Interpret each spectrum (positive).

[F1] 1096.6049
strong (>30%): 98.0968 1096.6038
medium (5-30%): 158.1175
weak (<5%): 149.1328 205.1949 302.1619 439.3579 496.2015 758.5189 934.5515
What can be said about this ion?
Ion formula probably C53H92NO22+. The selected precursor is its M+2 isotope peak. It comes off at 334 s.

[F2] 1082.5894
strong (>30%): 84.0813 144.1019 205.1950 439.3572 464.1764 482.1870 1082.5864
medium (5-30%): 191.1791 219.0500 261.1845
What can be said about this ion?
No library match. No formula scored well. Small ions: 144.1019 C7H14NO2+. It comes off at 336 s.

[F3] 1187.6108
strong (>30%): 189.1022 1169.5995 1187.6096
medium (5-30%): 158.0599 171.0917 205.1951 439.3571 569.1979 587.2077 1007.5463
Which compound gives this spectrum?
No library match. No formula scored well. Losses from the precursor: H2O to 1169.5995, C6H12O6 to 1007.5463. Small ions: 171.0917 C11H11N2+. It comes off at 340 s.

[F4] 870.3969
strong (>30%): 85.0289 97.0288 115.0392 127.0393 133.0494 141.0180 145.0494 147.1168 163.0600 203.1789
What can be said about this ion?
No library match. No formula scored well. Small ions: 163.0600 C6H11O5+, 147.1168 C11H15+, 145.0494 C6H9O4+, 141.0180 C6H5O4+, 133.0494 C5H9O4+, 127.0393 C6H7O3+, 115.0392 C5H7O3+, 97.0288 C5H5O2+. Commonly read as 163.0600 (hexose oxonium), though other structures fit. It comes off at 352 s.

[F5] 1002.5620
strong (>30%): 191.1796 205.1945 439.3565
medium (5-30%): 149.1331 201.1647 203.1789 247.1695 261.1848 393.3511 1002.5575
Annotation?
[M+NH4]+ of C50H80O19; a weak lead is CCOC(=O)C1OC(OC2CCC3(C)C(CCC4(C)C3CC=C3C5CC(C)(C)CCC5(C(=O)O)CCC34C)C2(C)C)C(OC2OC(CO)C(O)C(O)C2OC2OC(CO)C(O)C(O)C2O)C(O)C1O or something close to it. It comes off at 359 s.
Fragment ions: 1002.5575 = C50H84NO19+ (precursor) | 439.3565 = C30H47O2+ | 393.3511 = C29H45+ | 261.1848 = C17H25O2+ | 247.1695 = C16H23O2+ | 205.1945 = C15H25+ | 203.1789 = C15H23+ | 201.1647 = C15H21+ | 191.1796 = C14H23+ | 149.1331 = C11H17+

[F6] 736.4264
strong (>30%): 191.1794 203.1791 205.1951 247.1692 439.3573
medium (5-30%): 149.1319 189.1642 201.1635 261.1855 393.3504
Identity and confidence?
Ion C39H62NO12+, likely [M+NH4]+ of C39H58O12; structure open. Class: Prenol lipids. It comes off at 365 s.
Fragment ions: 439.3573 = C30H47O2+ | 393.3504 = C29H45+ | 261.1855 = C17H25O2+ | 247.1692 = C16H23O2+ | 205.1951 = C15H25+ | 203.1791 = C15H23+ | 201.1635 = C15H21+ | 191.1794 = C14H23+ | 189.1642 = C14H21+ | 149.1319 = C11H17+

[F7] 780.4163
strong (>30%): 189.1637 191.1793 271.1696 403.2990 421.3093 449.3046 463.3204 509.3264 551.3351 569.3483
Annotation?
Ion formula probably C40H62NO14+. It comes off at 374 s.
Fragment ions: 569.3483 = C34H49O7+ | 509.3264 = C32H45O5+ | 463.3204 = C31H43O3+ | 449.3046 = C30H41O3+ | 421.3093 = C29H41O2+ | 403.2990 = C29H39O+ | 271.1696 = C18H23O2+ | 191.1793 = C14H23+ | 189.1637 = C14H21+

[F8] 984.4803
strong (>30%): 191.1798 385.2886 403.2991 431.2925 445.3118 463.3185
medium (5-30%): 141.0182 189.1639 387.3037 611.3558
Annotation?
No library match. No formula scored well. Small ions: 141.0182 C6H5O4+. It comes off at 376 s.

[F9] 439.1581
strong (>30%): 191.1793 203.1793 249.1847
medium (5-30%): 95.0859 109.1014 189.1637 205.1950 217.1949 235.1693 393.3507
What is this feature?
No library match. Tentative formulas, best first: C19H28NaO10+ (score 0.14, explains 96%). Small ions: 109.1014 C8H13+, 95.0859 C7H11+. It comes off at 380 s.

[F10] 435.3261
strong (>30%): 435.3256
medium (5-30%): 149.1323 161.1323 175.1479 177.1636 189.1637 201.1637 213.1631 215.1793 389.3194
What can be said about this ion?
Ion formula probably C30H43O2+. It comes off at 391 s.
Fragment ions: 435.3256 = C30H43O2+ (precursor) | 389.3194 = C29H41+ | 215.1793 = C16H23+ | 213.1631 = C16H21+ | 201.1637 = C15H21+ | 189.1637 = C14H21+ | 177.1636 = C13H21+ | 175.1479 = C13H19+ | 161.1323 = C12H17+ | 149.1323 = C11H17+

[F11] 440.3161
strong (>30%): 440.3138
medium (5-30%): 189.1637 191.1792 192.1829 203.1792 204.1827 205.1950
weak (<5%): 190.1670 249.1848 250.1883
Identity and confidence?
Ion formula probably C28H42NO3+. It comes off at 393 s.
Fragment ions: 440.3138 = C28H42NO3+ (precursor) | 249.1848 = C16H25O2+ | 205.1950 = C15H25+ | 203.1792 = C15H23+ | 191.1792 = C14H23+ | 189.1637 = C14H21+

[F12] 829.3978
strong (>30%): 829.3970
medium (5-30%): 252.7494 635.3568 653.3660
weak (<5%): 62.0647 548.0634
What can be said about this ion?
Ion formula probably C42H62NaO15+. It comes off at 404 s.
Fragment ions: 829.3970 = C42H62NaO15+ (precursor) | 653.3660 = C36H54NaO9+

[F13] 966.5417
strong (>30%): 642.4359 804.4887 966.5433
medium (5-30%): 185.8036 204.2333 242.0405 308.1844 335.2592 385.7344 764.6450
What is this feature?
Ion formula probably C48H81NNaO17+. Another ion of the same compound would help confirm this. It comes off at 409 s.
Fragment ions: 966.5433 = C48H81NNaO17+ (precursor) | 335.2592 = C22H34NNa+•

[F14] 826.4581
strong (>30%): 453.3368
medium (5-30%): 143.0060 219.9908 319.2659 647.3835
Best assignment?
Ion C42H68NO15+, likely [M+NH4]+ of C42H64O15; structure open. It comes off at 410 s.
Fragment ions: 647.3835 = C29H59O15+ | 453.3368 = C30H45O3+
Chance of each structure for C42H64O15 [M+NH4]+: CC1(C(=O)O)CCC2(C)CCC3(C)C(=CC(=O)C4C5(C)CCC(OC6OC(CO)C(O)C(O)C6OC6OC(C(=O)O)C(O)C(O)C6O)C(C)(C)C5CCC43C)C2C1, p=0.48 | CC1(C(=O)O)CCC2(C)CCC3(C)C(=CC(=O)C4C5(C)CCC(OC6OC(C(=O)O)C(O)C(O)C6OC6OC(CO)C(O)C(O)C6O)C(C)(C)C5CCC43C)C2C1, p=0.11 | CC1(C(=O)O)CCC2(C)CCC3(C)C(=CC(=O)C4C5(C)CCC(OC6OC(COC7OC(C(=O)O)C(O)C(O)C7O)C(O)C(O)C6O)C(C)(C)C5CCC43C)C2C1, p=0.05 | not listed, p=0.36

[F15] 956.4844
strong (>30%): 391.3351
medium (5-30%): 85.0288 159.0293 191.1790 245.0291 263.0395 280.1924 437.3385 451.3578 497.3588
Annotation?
Ion C47H74NO19+, likely [M+NH4]+ of C47H70O19; structure open. It comes off at 432 s.
Fragment ions: 451.3578 = C31H47O2+ | 391.3351 = C29H43+ | 263.0395 = C9H11O9+ | 245.0291 = C9H9O8+ | 191.1790 = C14H23+ | 159.0293 = C6H7O5+ | 85.0288 = C4H5O2+

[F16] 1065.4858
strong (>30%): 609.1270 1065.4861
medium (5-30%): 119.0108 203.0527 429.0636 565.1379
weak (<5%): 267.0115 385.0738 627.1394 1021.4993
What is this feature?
Ion C51H78NaO22+, likely [M+Na]+ of C51H78O22; structure open. It comes off at 433 s.
Fragment ions: 1065.4861 = C51H78NaO22+ (precursor) | 609.1270 = C21H30NaO19+ | 429.0636 = C15H18NaO13+ | 203.0527 = C6H12NaO6+ | 119.0108 = C5H4NaO2+

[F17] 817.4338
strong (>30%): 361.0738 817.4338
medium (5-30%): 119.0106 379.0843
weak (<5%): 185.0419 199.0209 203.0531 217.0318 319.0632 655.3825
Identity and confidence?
Likely CC1(C)CCC2(C(=O)O)CCC3(C)C(=CCC4C5(C)CCC(OC6OC(C(=O)O)C(O)C(OC7OC(CO)C(O)C(O)C7O)C6O)C(C)(C)C5CCC43C)C2C1 or a close isomer (C42H66O14, [M+Na]+). It comes off at 445 s.
Fragment ions: 817.4338 = C42H66NaO14+ (precursor) | 379.0843 = C12H20NaO12+ | 361.0738 = C12H18NaO11+ | 119.0106 = C5H4NaO2+
Chance of each structure for C42H66O14 [M+Na]+: Zingibroside R1, CC1(C)CCC2(C(=O)O)CCC3(C)C(=CCC4C5(C)CCC(OC6OC(C(=O)O)C(O)C(O)C6OC6OC(CO)C(O)C(O)C6O)C(C)(C)C5CCC43C)C2C1, p=0.14 | Calendulaglycoside E, CC1(C)CCC2(C(=O)O)CCC3(C)C(=CCC4C5(C)CCC(OC6OC(C(=O)O)C(OC7OC(CO)C(O)C(O)C7O)C(O)C6O)C(C)(C)C5CCC43C)C2C1, p=0.09 | CC1(C)CCC2(C(=O)O)CCC3(C)C(=CCC4C5(C)CCC(OC6OC(C(=O)O)C(O)C(OC7OC(CO)C(O)C(O)C7O)C6O)C(C)(C)C5CCC43C)C2C1, p=0.08 | not listed, p=0.69

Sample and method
Sample origin: Pereskia grandifolia
Acquired on: Orbitrap Fusion
This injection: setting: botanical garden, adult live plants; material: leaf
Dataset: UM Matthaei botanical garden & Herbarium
Tags: Plant peptides
Accession: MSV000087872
